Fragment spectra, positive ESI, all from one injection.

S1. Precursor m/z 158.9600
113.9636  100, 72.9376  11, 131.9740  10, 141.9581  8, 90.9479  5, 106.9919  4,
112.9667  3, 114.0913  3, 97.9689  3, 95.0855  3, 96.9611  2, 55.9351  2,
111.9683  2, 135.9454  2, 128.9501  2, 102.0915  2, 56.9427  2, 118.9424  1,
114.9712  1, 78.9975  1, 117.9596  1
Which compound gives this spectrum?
Reads as inorganic or metal-containing ion. Observed at 1.0 min.

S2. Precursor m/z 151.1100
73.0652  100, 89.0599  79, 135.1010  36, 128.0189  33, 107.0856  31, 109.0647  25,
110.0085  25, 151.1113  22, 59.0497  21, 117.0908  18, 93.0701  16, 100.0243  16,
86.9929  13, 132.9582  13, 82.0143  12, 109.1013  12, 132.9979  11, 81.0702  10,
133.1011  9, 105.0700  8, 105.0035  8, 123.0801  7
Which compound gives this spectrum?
Ion formula C10H15O+; adduct and structure open. Much of the strong signal is not assigned to this ion. Observed at 1.0 min.

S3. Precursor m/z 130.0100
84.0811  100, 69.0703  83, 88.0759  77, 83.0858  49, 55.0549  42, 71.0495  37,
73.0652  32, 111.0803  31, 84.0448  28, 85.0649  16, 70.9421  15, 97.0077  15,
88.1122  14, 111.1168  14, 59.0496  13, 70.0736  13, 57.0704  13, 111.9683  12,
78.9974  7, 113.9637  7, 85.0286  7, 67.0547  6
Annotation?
Fragments with one fitting formula: 85.0286 C4H5O2+. No confident formula. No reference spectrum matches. Observed at 1.0 min.

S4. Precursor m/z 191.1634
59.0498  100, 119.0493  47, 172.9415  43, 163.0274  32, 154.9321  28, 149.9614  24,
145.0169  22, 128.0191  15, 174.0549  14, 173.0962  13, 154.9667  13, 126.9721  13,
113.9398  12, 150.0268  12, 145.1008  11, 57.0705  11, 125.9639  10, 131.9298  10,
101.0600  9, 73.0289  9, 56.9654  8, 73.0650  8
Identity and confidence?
Ion formula probably C10H23O3+. Much of the strong signal is not assigned to this ion. Observed at 1.0 min.

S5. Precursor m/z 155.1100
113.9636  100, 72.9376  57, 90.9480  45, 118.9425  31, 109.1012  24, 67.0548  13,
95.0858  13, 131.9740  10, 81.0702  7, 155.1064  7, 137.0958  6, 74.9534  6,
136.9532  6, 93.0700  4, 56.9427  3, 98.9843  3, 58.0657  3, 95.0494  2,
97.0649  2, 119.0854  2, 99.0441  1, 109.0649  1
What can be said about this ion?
No confident formula. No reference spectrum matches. Observed at 1.0 min.

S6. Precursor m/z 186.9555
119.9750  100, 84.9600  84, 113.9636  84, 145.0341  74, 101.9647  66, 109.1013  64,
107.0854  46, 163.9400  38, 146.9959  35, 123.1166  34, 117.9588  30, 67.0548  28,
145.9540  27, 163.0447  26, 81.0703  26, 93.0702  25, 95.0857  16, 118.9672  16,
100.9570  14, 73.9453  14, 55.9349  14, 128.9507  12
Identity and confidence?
Reads as inorganic or metal-containing ion. A better scan would help confirm this. Observed at 1.0 min.

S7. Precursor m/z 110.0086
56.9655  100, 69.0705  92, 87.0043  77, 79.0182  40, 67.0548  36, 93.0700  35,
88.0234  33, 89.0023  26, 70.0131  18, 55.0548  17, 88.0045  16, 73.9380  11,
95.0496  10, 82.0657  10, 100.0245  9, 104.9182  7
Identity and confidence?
No confident formula. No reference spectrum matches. Observed at 1.0 min.

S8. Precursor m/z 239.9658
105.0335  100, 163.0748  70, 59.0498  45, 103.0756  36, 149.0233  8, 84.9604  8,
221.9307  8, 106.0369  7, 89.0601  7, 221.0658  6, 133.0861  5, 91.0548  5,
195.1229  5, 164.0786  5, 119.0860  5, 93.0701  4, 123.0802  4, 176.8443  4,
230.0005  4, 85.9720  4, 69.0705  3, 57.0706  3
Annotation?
Reads as inorganic or metal-containing ion. A better scan would help confirm this. Observed at 1.0 min.

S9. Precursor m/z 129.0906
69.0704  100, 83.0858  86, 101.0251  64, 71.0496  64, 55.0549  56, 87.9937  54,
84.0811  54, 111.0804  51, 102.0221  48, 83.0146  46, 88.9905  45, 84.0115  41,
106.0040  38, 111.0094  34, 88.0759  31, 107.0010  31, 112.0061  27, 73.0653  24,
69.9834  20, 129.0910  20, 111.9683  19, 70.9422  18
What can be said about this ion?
Neutral losses: H2O to 111.0804, CH2O2 to 83.0858, C2H4O2 to 69.0704. Fragments with one fitting formula: 88.0759 C4H10NO+, 84.0811 C5H10N+, 83.0858 C6H11+, 73.0653 C4H9O+, 71.0496 C4H7O+, 69.0704 C5H9+, 55.0549 C4H7+. Commonly read as 84.0811 (lysine or pipecolate immonium), though other structures fit. No confident formula. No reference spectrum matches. Observed at 1.0 min.

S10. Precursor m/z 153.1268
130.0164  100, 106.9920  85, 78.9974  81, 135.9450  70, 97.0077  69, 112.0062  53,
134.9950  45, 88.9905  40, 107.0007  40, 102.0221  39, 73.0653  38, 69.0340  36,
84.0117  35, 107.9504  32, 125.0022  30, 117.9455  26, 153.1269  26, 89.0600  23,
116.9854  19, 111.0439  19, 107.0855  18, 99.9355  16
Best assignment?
Ion formula probably C10H17O+. A better scan would help confirm this. Much of the strong signal is not assigned to this ion. Observed at 1.0 min.

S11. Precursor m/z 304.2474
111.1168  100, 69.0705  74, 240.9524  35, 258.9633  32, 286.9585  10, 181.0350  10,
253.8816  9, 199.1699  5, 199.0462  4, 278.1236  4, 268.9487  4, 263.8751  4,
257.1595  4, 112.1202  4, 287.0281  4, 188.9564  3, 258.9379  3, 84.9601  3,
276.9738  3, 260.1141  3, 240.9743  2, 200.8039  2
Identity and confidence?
Ion formula probably C16H34NO4+. Observed at 1.0 min.
Ranked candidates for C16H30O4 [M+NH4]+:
- 2,2,4-Trimethyl-1,3-pentadienol diisobutyrate, CC(C)C(=O)OCC(C)(C)C(OC(=O)C(C)C)C(C)C: 0.30
- none of these: 0.70
Peaks:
- 69.0705: C5H9+
- 111.1168: C8H15+ (loss of C8H19NO4)
- 199.1699: C12H23O2+ (loss of C4H11NO2)

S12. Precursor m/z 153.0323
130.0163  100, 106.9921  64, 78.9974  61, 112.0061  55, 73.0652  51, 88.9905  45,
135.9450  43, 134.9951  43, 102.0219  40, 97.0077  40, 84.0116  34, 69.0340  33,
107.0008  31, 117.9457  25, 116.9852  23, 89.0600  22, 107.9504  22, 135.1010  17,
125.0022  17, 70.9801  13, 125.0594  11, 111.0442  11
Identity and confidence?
Neutral losses: C2H4 to 125.0022, HPO3 to 73.0652. Fragments with one fitting formula: 89.0600 C4H9O2+, 73.0652 C4H9O+. Commonly read as 89.0600 (polyethylene glycol unit), though other structures fit. No confident formula. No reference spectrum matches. Observed at 1.0 min.

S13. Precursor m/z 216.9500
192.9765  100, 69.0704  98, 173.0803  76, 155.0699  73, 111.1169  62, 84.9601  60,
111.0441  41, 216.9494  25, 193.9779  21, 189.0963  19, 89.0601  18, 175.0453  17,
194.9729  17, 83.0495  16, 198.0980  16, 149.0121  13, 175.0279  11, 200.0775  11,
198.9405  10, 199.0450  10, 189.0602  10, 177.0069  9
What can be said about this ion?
Neutral losses: H2O to 198.9405. No confident formula. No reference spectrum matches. Observed at 1.0 min.

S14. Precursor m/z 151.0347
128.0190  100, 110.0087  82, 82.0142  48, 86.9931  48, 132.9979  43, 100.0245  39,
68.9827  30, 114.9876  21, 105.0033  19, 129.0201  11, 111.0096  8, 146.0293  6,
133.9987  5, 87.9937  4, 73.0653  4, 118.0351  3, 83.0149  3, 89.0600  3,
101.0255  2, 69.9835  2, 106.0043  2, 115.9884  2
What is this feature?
Reads as magnesium adduct ion (MgC5H7N2O2+). A better scan would help confirm this. Observed at 1.1 min.

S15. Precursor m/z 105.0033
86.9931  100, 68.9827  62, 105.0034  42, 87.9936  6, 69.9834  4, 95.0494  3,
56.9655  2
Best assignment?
Neutral losses: H2O to 86.9931, 2 H2O to 68.9827. No confident formula. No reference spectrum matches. Observed at 1.1 min.

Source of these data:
Organisms in the study include: Bacteria, Fungi
Instrument: Q Exactive Plus
Preparation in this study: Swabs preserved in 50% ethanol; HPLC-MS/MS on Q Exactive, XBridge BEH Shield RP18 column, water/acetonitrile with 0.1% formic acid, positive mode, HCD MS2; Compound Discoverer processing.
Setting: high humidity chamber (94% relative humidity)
Material: building material coupon swab
Dataset: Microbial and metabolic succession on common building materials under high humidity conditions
